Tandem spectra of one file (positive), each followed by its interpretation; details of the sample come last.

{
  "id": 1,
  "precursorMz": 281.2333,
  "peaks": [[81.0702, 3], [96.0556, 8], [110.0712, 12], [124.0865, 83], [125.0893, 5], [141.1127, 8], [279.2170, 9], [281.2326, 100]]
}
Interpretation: Fragments with one fitting formula: 124.0865 C6H10N3+, 110.0712 C5H8N3+, 96.0556 C4H6N3+. Ranked ion formulas (unconfirmed): C15H29N4O+ (68% of fragment height). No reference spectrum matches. Retention time: 372 s.

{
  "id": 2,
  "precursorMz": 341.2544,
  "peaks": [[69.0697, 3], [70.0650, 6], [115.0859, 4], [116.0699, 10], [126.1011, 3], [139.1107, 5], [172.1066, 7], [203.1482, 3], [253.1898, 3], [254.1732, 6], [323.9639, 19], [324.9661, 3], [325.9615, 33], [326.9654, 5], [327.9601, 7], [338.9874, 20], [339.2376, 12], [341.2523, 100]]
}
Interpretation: Fragments with one fitting formula: 70.0650 C4H8N+, 69.0697 C5H9+. Possible markers: 70.0650 (proline immonium). No formula scored well. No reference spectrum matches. Retention time: 369 s.

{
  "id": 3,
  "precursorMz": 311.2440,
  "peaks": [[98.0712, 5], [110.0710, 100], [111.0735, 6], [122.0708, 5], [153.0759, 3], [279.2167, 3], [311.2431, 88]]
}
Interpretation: Ranked ion formulas (unconfirmed): C16H31N4O2+ (75% of fragment height). The first would be C16H30N4O2 as [M+H]+. Under C16H31N4O2+: fragments: 122.0708 C6H8N3+, 110.0710 C5H8N3+, 98.0712 C4H8N3+. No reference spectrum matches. Retention time: 371 s.

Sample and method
Species: Verongula (sponge)
Method: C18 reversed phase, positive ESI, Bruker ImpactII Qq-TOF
Extract: dichloromethane-methanol (1:1)
Material: frozen sponge tissue
Setting: Florida Keys
Data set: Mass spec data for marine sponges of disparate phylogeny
